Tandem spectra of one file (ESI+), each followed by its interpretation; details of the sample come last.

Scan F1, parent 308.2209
89.0601 : 0.088 / 107.0853 : 0.074 [C8H11+] / 117.0542 : 0.805 [C5H9O3+] / 128.9171 : 0.073 / 151.0961 : 0.085 / 159.0651 : 0.111 / 179.0550 : 0.477 / 193.1222 : 0.098 [C12H17O2+] /
221.1175 : 0.327 [C13H17O3+ (loss of C5H13N)] / 308.2224 : 1.000 [precursor]
-> Best ion formula, uncertain: C18H30NO3+. Confidence 0.74. Retention 5.2 min.

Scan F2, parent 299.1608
81.0700 : 0.179 [C6H9+] / 83.0855 : 0.148 [C6H11+] / 85.0646 : 0.043 [C5H9O+] / 95.0854 : 0.242 [C7H11+] / 97.1012 : 0.174 [C7H13+] / 99.0801 : 0.038 [C6H11O+] / 107.0853 : 0.065 [C8H11+] / 109.1011 : 0.142 [C8H13+] /
111.1166 : 0.063 [C8H15+] / 121.1012 : 0.057 [C9H13+] / 123.1167 : 0.189 [C9H15+] / 137.0964 : 0.040 [C9H13O+] / 138.0998 : 0.034 / 141.0914 : 0.044 [C8H13O2+] / 149.1326 : 0.061 [C11H17+] / 161.1328 : 0.044 [C12H17+] /
179.1436 : 0.049 [C12H19O+] / 212.1409 : 0.045 / 215.1076 : 0.071 / 245.2261 : 0.060 / 263.2360 : 0.138 / 299.1608 : 1.000 [precursor]
-> Best ion formula, uncertain: C17H24NaO3+. This ion alone may not settle the call. Confidence 0.82. Retention 5.2 min.

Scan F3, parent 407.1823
133.0647 : 1.000 [C9H9O+] / 135.0031 : 0.022 / 235.1332 : 0.098 [C14H19O3+] / 339.1560 : 0.149 [C19H24NaO4+ (loss of C4H4O)] / 339.1885 : 0.101 / 407.1823 : 0.724 [precursor]
-> Ion C23H28NaO5+, likely [M+Na]+ of C23H28O5; structure open. This ion alone may not settle the call. Confidence 0.75. Retention 5.2 min.

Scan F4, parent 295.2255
79.0543 : 0.107 [C6H7+] / 81.0700 : 0.290 [C6H9+] / 83.0856 : 0.114 [C6H11+] / 90.9766 : 1.000 / 91.0540 : 0.086 [C7H7+] / 93.0698 : 0.256 [C7H9+] / 95.0854 : 0.326 [C7H11+] / 97.1011 : 0.072 [C7H13+] /
99.0803 : 0.246 [C6H11O+] / 105.0332 : 0.160 [C7H5O+] / 105.0698 : 0.138 [C8H9+] / 107.0855 : 0.211 [C8H11+] / 109.1011 : 0.267 [C8H13+] / 119.0856 : 0.087 [C9H11+] / 121.1011 : 0.244 [C9H13+] / 123.1167 : 0.134 [C9H15+] /
125.0958 : 0.090 [C8H13O+] / 133.1011 : 0.132 [C10H13+] / 135.1168 : 0.243 [C10H15+] / 137.0958 : 0.076 [C9H13O+] / 137.1317 : 0.070 [C10H17+] / 147.1164 : 0.109 [C11H15+] / 149.1327 : 0.183 [C11H17+] / 151.1116 : 0.131 [C10H15O+] /
158.9640 : 0.457 / 161.1326 : 0.153 [C12H17+] / 163.1484 : 0.086 [C12H19+] / 167.1067 : 0.114 [C10H15O2+] / 175.1476 : 0.081 [C13H19+] / 179.1429 : 0.355 [C12H19O+] / 222.1207 : 0.067 / 226.9514 : 0.107 /
245.2265 : 0.127 / 259.2053 : 0.066 [C18H27O+ (loss of 2 H2O)] / 277.2159 : 0.473 [C18H29O2+ (loss of H2O)] / 277.2498 : 0.062
-> Ion C18H31O3+, likely [M+H]+ of C18H30O3; structure open. Confidence 0.80. Retention 5.3 min.

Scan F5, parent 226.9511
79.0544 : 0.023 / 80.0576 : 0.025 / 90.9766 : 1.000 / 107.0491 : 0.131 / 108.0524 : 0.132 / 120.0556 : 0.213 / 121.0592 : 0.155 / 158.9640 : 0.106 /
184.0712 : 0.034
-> Likely salt cluster ion: C3HO4F3Na3+. This scan alone may not settle the call. Confidence 0.95. Retention 5.3 min.

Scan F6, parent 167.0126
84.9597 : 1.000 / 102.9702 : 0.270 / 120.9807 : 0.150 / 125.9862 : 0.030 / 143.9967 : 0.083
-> Likely inorganic or metal-containing ion. Confidence 0.80. Retention 5.3 min.

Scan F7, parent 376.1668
79.0543 : 0.016 / 81.0699 : 0.028 / 91.0541 : 0.022 / 95.0854 : 0.035 [C7H11+] / 105.0698 : 0.736 [C8H9+] / 109.1011 : 0.049 [C8H13+] / 119.0856 : 0.034 [C9H11+] / 123.1167 : 0.042 [C9H15+] /
129.0181 : 0.103 / 130.0216 : 0.045 / 133.1013 : 0.024 / 139.0024 : 0.025 / 147.0800 : 0.016 / 157.0134 : 0.048 / 157.0493 : 0.058 / 158.0165 : 0.026 /
158.0533 : 0.031 / 179.1793 : 0.033 [C13H23+] / 183.0569 : 0.279 [C10H12ClO+] / 185.0442 : 0.022 / 185.0808 : 0.053 / 186.0475 : 0.020 / 186.0841 : 0.055 / 219.0569 : 0.038 [C13H12ClO+] /
226.0633 : 0.029 / 231.0573 : 0.018 / 232.1266 : 0.023 / 322.1796 : 0.075 [C21H24NO2+ (loss of H3ClO)] / 335.1662 : 0.022 / 376.1671 : 1.000 [precursor]
-> Ion C21H27ClNO3+, likely [M+H]+ of C21H26ClNO3; structure open. Likely class: Prenol lipids. Confidence 0.82. Retention 5.4 min.

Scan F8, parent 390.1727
81.0699 : 0.175 [C6H9+] / 83.0856 : 0.153 [C6H11+] / 93.0699 : 0.028 / 95.0854 : 0.155 [C7H11+] / 97.1011 : 0.158 [C7H13+] / 107.0853 : 0.041 [C8H11+] / 109.1011 : 0.138 [C8H13+] / 111.1169 : 0.074 [C8H15+] /
119.0858 : 0.027 / 121.1009 : 0.061 [C9H13+] / 123.1167 : 0.097 [C9H15+] / 133.1011 : 0.060 [C10H13+] / 135.1167 : 0.050 [C10H15+] / 137.0598 : 0.076 [C8H9O2+] / 141.1271 : 0.208 [C9H17O+] / 147.1166 : 0.046 [C11H15+] /
149.0954 : 0.045 [C10H13O+] / 149.1327 : 0.055 [C11H17+] / 152.0706 : 0.129 [C8H10NO2+] / 161.1325 : 0.024 / 163.0753 : 0.067 [C10H11O2+] / 163.1486 : 0.046 [C12H19+] / 165.0911 : 0.168 [C10H13O2+] / 165.1271 : 0.022 /
169.0312 : 0.089 [C8H9O2S+] / 177.0909 : 0.122 [C11H13O2+] / 180.1016 : 0.344 [C10H14NO2+] / 192.1016 : 0.134 [C11H14NO2+] / 211.0787 : 0.822 [C11H15O2S+] / 245.2255 : 0.099 / 253.2523 : 0.055 / 256.2618 : 0.028 /
263.2380 : 0.108 / 281.2480 : 0.050 / 299.2580 : 0.216 / 355.2841 : 1.000
-> Best ion formula, uncertain: C21H28NO4S+. Confidence 0.65. Retention 5.4 min.

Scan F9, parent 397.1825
91.0543 : 0.022 / 109.1011 : 0.021 / 111.0441 : 0.021 / 119.0854 : 1.000 [C9H11+] / 133.0642 : 0.027 / 135.0804 : 0.028 / 329.2050 : 0.030 / 337.1604 : 0.113 [C16H26NaO6+ (loss of C2H4O2)] /
369.0219 : 0.081 / 397.1840 : 0.562 [precursor]
-> Best ion formula, uncertain: C18H30NaO8+. Confidence 0.68. Retention 5.4 min.

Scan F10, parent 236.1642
113.0595 : 0.012 / 151.0626 : 0.213 [C8H9NO2+•] / 166.0861 : 0.466 [C9H12NO2+ (loss of C5H10)] / 221.1409 : 0.020 / 236.1642 : 1.000 [precursor]
-> Tentatively Padimate A, CCCCCOC(=O)c1ccc(N(C)C)cc1 (C14H21NO2, [M+H]+). Confidence 0.63. Retention 5.4 min.
Chance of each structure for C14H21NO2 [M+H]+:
- Padimate A, CCCCCOC(=O)c1ccc(N(C)C)cc1: 0.78
- 3-methylbutyl 3-(dimethylamino)benzoate, CC(C)CCOC(=O)c1cccc(N(C)C)c1: 0.04
- something else: 0.18

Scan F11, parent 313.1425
91.0542 : 1.000 [C7H7+] / 149.0233 : 0.478 [C8H5O3+] / 164.1069 : 0.033 / 165.1102 : 0.033
-> Likely Benzyl butyl phthalate, CCCCOC(=O)c1ccccc1C(=O)OCc1ccccc1 or a close isomer (C19H20O4, [M+H]+). Likely class: Benzene and substituted derivatives. Confidence 0.85. Retention 5.4 min.
Chance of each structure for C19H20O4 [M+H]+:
- Benzyl butyl phthalate, CCCCOC(=O)c1ccccc1C(=O)OCc1ccccc1: 0.85
- something else: 0.15

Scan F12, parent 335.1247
80.9483 : 0.019 / 81.0698 : 0.110 [C6H9+] / 83.0852 : 0.038 [C6H11+] / 90.9767 : 0.017 / 93.0697 : 0.025 [C7H9+] / 95.0853 : 0.149 [C7H11+] / 97.1011 : 0.023 [C7H13+] / 105.0696 : 0.022 [C8H9+] /
107.0850 : 0.030 [C8H11+] / 109.1008 : 0.073 [C8H13+] / 111.0804 : 0.020 [C7H11O+] / 119.0849 : 0.033 [C9H11+] / 121.0658 : 0.020 / 121.1007 : 0.074 [C9H13+] / 123.1165 : 0.074 [C9H15+] / 125.0967 : 0.018 [C8H13O+] /
133.0643 : 0.036 [C9H9O+] / 133.1008 : 0.023 [C10H13+] / 135.1168 : 0.041 [C10H15+] / 149.1320 : 0.020 [C11H17+] / 154.9941 : 0.017 / 183.9076 : 0.017 / 289.1308 : 0.026 / 317.2468 : 0.113 /
335.1247 : 1.000 [precursor]
-> Likely Benzyl butyl phthalate, CCCCOC(=O)c1ccccc1C(=O)OCc1ccccc1 or a close isomer (C19H20O4, [M+Na]+). Likely class: Benzene and substituted derivatives. This ion alone may not settle the call. Confidence 0.87. Retention 5.4 min.

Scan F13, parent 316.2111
123.1166 : 0.047 [C9H15+] / 127.0752 : 1.000 [C7H11O2+] / 155.1065 : 0.123 [C9H15O2+] / 166.1221 : 0.022 / 288.2316 : 0.083
-> Ion C16H30NO5+, likely [M+NH4]+ of C16H26O5; structure open. Confidence 0.78. Retention 5.5 min.

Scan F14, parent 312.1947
109.1013 : 0.010 / 119.0854 : 0.012 / 122.0599 : 0.011 / 137.0961 : 0.023 [C9H13O+] / 147.0803 : 0.015 / 149.0834 : 0.010 / 149.0961 : 0.010 / 162.0914 : 0.027 [C10H12NO+] /
164.1069 : 0.412 [C10H14NO+] / 211.0987 : 0.011 / 226.0860 : 0.009 / 227.0944 : 0.011 / 240.1018 : 0.029 [C15H14NO2+ (loss of C5H12)] / 254.1175 : 0.010 / 268.1328 : 0.072 [C17H18NO2+ (loss of C3H8)] / 269.1405 : 0.153 [C17H19NO2+•] /
270.1484 : 0.049 [C17H20NO2+ (loss of C3H6)] / 271.1564 : 0.033 / 284.1644 : 0.066 [C18H22NO2+ (loss of C2H4)] / 284.1997 : 0.012 / 294.1840 : 0.012 / 294.2510 : 0.010 / 296.1636 : 0.024 [C19H22NO2+ (loss of CH4)] / 297.1716 : 0.068 [C19H23NO2+•] /
312.1950 : 1.000 [precursor]
-> [M+H]+ of C20H25NO2; a weak lead is CC1=CC(=O)C(C(C)C)=CC1=Nc1cc(C(C)C)c(O)cc1C or something close to it. Confidence 0.51. Retention 5.5 min.
Chance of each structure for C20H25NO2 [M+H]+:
- CC1=CC(=O)C(C(C)C)=CC1=Nc1cc(C(C)C)c(O)cc1C: 0.41
- something else: 0.59

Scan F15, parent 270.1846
172.1118 : 0.060 [C12H14N+ (loss of C6H10O)] / 186.1276 : 0.027 / 212.1432 : 0.105 [C15H18N+ (loss of C3H6O)] / 214.1587 : 1.000 [C15H20N+ (loss of C3H4O)] / 227.0940 : 0.022 / 242.1171 : 0.050 / 255.1248 : 0.049 / 270.1847 : 0.297 [precursor]
-> Ion C18H24NO+, likely [M+H]+ of C18H23NO; structure open. Confidence 0.88. Retention 5.6 min.

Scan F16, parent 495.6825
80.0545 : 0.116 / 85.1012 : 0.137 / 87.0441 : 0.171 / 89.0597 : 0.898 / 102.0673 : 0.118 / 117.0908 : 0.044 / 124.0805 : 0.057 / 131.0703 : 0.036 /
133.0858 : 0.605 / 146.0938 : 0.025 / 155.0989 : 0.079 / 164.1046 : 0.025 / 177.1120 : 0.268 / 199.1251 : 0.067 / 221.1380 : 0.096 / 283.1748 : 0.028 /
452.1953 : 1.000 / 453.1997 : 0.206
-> By mass alone: 133.0858 C6H13O3+, 89.0597 C4H9O2+, 87.0441 C4H7O2+, 85.1012 C6H13+. No confident formula. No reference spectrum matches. Retention 5.6 min.

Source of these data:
Organism or sample type: Homo sapiens
Mass spectrometer: Q Exactive
Study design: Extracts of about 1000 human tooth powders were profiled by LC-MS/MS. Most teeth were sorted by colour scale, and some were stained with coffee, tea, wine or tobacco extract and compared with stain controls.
Extract: methanol-water (1:1)
Clinical group: no disease reported
Material: tooth powder
Method: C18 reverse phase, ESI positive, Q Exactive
Project: phase2 1000 teeth
Keywords: Teeth, Stains
MassIVE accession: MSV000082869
